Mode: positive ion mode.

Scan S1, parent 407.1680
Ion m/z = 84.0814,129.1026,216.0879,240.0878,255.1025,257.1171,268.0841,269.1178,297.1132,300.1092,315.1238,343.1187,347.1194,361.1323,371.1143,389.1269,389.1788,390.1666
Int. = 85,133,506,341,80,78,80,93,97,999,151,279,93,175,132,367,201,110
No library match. Formula: undetermined. Small ions: 129.1026 C6H13N2O+, 84.0814 C5H10N+. Retention 213 s.

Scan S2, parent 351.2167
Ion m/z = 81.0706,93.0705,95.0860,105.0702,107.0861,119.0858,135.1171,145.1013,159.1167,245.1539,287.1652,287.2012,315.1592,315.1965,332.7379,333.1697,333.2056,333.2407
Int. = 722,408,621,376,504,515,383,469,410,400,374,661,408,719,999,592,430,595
ion = C6H9+,C7H9+,C7H11+,C8H9+,C8H11+,C9H11+,C10H15+,-,C12H15+,C16H21O2+,C18H23O3+ loss of C2H8O2,C19H27O2+ loss of CH2O2 + H2O,-,C20H27O3+ loss of 2 H2O,-,-,-,-
C20H31O5+; most likely C20H30O5 as [M+H]+. No structure assigned. Estimated probability 0.91. Retention 490 s.

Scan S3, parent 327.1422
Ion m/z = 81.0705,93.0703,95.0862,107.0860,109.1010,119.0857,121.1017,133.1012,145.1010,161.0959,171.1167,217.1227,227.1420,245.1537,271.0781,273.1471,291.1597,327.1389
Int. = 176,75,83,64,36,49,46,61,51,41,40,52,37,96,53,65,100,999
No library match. Formula: undetermined. Small ions: 121.1017 C9H13+, 119.0857 C9H11+, 109.1010 C8H13+, 107.0860 C8H11+, 95.0862 C7H11+, 93.0703 C7H9+, 81.0705 C6H9+. Retention 512 s.

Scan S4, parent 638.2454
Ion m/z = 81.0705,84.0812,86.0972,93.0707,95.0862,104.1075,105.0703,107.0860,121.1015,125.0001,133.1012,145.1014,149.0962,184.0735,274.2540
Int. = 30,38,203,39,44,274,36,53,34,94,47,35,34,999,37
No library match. Candidate ion formulas, none certain: C34H37N3NaO8+ 0.17. Small ions: 107.0860 C8H11+, 104.1075 C5H14NO+, 86.0972 C5H12N+. Often a marker: 104.1075 (choline); isomers are possible. Retention 533 s.

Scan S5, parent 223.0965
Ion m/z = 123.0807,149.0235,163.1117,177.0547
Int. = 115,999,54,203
ion = C8H11O+,C8H5O3+ loss of C4H10O,-,C10H9O3+ loss of C2H6O
[M+H]+ of C12H14O4; a weak lead is Diethyl phthalate, CCOC(=O)c1ccccc1C(=O)OCC or something close to it. Estimated probability 0.60. Retention 539 s.
Candidates for C12H14O4 [M+H]+, with the chance of each: Diethyl phthalate, CCOC(=O)c1ccccc1C(=O)OCC: 46%; none of these: 54%

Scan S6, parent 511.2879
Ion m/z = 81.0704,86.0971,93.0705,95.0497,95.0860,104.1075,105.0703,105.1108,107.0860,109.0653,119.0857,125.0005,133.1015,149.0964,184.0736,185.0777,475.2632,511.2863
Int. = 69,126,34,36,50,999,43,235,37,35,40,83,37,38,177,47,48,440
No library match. Formula: undetermined. Small ions: 104.1075 C5H14NO+, 86.0971 C5H12N+, 81.0704 C6H9+. Often a marker: 104.1075 (choline); isomers are possible. Retention 595 s.

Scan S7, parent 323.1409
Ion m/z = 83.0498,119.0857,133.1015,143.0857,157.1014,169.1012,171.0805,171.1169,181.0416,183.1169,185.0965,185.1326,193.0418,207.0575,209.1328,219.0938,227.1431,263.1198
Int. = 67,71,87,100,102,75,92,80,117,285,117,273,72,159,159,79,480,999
ion = C5H7O+,C9H11+,-,C11H11+,C12H13+,C13H13+,C12H11O+,C13H15+,C10H10ClO+,C14H15+,C13H13O+,C14H17+,C11H10ClO+,C12H12ClO+,C16H17+,C14H16Cl+,C16H19O+ loss of C2H5ClO2,C16H20ClO+ loss of C2H4O2
C18H24ClO3+; most likely C18H23ClO3 as [M+H]+. No structure assigned. Estimated probability 0.84. Retention 598 s.

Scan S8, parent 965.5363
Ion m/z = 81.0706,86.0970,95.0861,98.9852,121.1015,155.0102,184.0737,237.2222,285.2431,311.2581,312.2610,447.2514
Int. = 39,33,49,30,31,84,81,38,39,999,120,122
ion = -,-,C7H11+,-,-,C3H8O5P+,-,-,-,C19H35O3+,-,C22H40O7P+
Best ion formula, uncertain: C44H87O18P2+. Estimated probability 0.69. Retention 603 s.

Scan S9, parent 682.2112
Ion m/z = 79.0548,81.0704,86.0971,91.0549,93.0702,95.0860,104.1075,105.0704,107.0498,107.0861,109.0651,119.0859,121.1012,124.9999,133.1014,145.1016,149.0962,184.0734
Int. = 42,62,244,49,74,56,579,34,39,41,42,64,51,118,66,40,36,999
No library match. Candidate ion formulas, none certain: C28H41ClNO16+ 0.12; C32H37NNaO14+ 0.11. Small ions: 121.1012 C9H13+, 119.0859 C9H11+, 104.1075 C5H14NO+, 95.0860 C7H11+, 93.0702 C7H9+, 86.0971 C5H12N+, 81.0704 C6H9+. Often a marker: 104.1075 (choline); isomers are possible. Retention 615 s.

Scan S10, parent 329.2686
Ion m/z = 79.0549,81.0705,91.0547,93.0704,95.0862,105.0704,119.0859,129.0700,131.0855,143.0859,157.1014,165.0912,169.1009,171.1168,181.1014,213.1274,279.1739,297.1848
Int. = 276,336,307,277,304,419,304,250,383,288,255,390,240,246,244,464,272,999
ion = C6H7+,C6H9+,C7H7+,C7H9+,C7H11+,C8H9+,C9H11+,C10H9+,C10H11+,C11H11+,C12H13+,C10H13O2+,-,C13H15+,-,-,-,-
Ion formula C19H37O4+; adduct and structure open. This ion alone may not settle the call. Estimated probability 0.94. Retention 636 s.

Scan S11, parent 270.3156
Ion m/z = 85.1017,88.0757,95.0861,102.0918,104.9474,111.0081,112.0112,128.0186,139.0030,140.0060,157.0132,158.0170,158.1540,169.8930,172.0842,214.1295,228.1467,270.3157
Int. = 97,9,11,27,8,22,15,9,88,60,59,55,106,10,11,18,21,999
Ion formula C18H40N+; adduct and structure open. Retention 645 s.

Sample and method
Source given for the study: environmental samples
Mass spectrometer: Q Exactive
Study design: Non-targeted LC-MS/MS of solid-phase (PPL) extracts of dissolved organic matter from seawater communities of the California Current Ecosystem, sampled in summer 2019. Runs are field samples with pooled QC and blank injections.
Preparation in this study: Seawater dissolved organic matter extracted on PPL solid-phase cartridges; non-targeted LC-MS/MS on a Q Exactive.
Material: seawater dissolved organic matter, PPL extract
Extract: PPL solid-phase extraction
Setting: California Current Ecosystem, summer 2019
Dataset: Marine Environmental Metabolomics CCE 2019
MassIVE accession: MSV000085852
